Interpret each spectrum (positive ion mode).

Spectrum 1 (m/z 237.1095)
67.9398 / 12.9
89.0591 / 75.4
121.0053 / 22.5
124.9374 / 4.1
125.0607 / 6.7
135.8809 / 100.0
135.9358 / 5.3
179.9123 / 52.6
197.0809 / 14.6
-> Best ion formula, uncertain: C11H18NaO4+. This scan alone may not settle the call. Much of the strong signal is not assigned to this ion. Eluted at 13.9 min.

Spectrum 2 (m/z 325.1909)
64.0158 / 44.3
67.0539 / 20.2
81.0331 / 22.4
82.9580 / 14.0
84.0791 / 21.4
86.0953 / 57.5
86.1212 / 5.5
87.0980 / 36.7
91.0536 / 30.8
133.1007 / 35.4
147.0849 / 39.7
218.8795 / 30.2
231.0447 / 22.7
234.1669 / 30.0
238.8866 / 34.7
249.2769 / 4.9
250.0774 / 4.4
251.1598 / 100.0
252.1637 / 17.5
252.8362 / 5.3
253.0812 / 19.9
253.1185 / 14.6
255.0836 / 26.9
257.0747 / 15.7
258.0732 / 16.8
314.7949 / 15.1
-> Best ion formula, uncertain: C20H25N2O2+. Much of the strong signal is not assigned to this ion. Eluted at 13.9 min.

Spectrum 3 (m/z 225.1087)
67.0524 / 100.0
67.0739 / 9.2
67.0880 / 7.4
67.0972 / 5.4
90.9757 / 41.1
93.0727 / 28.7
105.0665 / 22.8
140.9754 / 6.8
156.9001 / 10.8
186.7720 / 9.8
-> Best ion formula, uncertain: C10H18NaO4+. This scan alone may not settle the call. Eluted at 14.0 min.

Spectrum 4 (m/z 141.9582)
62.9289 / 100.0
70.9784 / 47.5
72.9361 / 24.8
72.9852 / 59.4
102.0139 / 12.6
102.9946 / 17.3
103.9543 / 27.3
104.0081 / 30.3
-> Reads as inorganic or metal-containing ion. Eluted at 14.0 min.

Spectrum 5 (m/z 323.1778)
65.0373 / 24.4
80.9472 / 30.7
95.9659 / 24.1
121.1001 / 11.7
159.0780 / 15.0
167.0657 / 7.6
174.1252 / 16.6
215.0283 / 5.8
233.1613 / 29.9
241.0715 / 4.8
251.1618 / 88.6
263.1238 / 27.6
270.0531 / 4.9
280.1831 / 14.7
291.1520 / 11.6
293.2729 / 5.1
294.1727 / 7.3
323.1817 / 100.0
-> Losses from the precursor: CH4O to 291.1520. Eluted at 14.0 min.

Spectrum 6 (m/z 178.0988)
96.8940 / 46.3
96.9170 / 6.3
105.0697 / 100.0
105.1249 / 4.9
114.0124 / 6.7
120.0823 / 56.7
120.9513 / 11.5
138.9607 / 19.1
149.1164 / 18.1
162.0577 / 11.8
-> No annotation. Eluted at 14.1 min.

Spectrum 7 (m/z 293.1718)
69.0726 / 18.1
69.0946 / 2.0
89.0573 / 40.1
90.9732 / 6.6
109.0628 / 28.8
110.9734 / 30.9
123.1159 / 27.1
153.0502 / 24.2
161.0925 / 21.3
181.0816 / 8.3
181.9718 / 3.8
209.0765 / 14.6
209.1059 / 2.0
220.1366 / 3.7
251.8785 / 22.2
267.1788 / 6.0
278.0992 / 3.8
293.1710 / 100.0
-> Best ion formula, uncertain: C15H26NaO4+. Eluted at 14.1 min.

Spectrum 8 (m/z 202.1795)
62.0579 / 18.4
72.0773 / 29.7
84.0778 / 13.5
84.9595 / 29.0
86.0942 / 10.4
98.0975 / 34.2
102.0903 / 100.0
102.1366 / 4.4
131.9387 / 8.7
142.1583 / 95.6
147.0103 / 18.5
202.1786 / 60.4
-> [M+H]+ of C11H23NO2; best candidate, uncertain: 4-Hydroxy-1-(2-hydroxyethyl)-2,2,6,6-tetramethylpiperidine, CC1(C)CC(O)CC(C)(C)N1CCO. Eluted at 14.1 min.
Possible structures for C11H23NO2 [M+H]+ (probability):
  0.57 4-Hydroxy-1-(2-hydroxyethyl)-2,2,6,6-tetramethylpiperidine, CC1(C)CC(O)CC(C)(C)N1CCO
  0.43 none of these
Fragment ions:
  102.0903 C5H12NO+
  142.1583 C9H20N+
  202.1786 precursor

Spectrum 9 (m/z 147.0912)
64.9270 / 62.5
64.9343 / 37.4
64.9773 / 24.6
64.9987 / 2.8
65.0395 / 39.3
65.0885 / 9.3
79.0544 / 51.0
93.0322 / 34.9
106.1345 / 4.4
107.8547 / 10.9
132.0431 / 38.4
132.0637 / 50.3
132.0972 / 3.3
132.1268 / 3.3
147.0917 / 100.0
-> Best ion formula, uncertain: C9H11N2+. This scan alone may not settle the call. Much of the strong signal is not assigned to this ion. Eluted at 14.2 min.

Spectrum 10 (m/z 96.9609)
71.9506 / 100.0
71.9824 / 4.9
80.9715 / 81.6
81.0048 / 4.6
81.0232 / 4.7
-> Reads as inorganic or metal-containing ion. Eluted at 14.2 min.

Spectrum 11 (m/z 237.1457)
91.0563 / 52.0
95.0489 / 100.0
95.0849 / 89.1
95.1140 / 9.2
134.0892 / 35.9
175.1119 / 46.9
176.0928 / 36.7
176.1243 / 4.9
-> Best ion formula, uncertain: C12H22NaO3+. Eluted at 14.2 min.
Fragment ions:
  95.0489 C6H7O+
  95.0849 C7H11+

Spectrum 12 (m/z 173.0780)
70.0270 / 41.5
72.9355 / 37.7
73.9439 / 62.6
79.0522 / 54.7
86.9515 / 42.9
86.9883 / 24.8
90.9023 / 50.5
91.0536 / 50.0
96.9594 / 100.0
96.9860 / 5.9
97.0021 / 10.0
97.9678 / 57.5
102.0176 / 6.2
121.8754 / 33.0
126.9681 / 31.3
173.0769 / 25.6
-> Not annotated. Eluted at 14.2 min.

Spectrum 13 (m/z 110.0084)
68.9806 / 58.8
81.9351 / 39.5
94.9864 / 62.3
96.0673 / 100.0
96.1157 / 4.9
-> Reads as inorganic or metal-containing ion. Eluted at 14.2 min.

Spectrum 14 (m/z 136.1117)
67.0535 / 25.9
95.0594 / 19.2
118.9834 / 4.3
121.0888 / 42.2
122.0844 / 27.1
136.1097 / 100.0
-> Not annotated. Eluted at 14.3 min.

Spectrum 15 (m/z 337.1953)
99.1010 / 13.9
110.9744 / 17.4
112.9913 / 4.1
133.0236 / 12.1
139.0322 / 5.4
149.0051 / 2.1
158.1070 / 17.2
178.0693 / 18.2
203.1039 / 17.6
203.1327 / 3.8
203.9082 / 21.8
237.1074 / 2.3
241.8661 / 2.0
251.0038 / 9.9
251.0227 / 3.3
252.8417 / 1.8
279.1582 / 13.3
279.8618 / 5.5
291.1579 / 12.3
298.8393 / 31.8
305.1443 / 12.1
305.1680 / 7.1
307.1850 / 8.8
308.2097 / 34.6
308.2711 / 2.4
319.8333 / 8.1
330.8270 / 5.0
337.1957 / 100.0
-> Losses from the precursor: CH2O to 307.1850, CH4O to 305.1680. Eluted at 14.3 min.

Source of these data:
Organism: Homo sapiens
Acquired on: 6540 Q-TOF LC/MS
Run details: time: 16 h; treatment: anti-CD3/CD28 antibodies; material: MAIT cells (CD161+ TCR Va7.2+), intracellular extract
Project: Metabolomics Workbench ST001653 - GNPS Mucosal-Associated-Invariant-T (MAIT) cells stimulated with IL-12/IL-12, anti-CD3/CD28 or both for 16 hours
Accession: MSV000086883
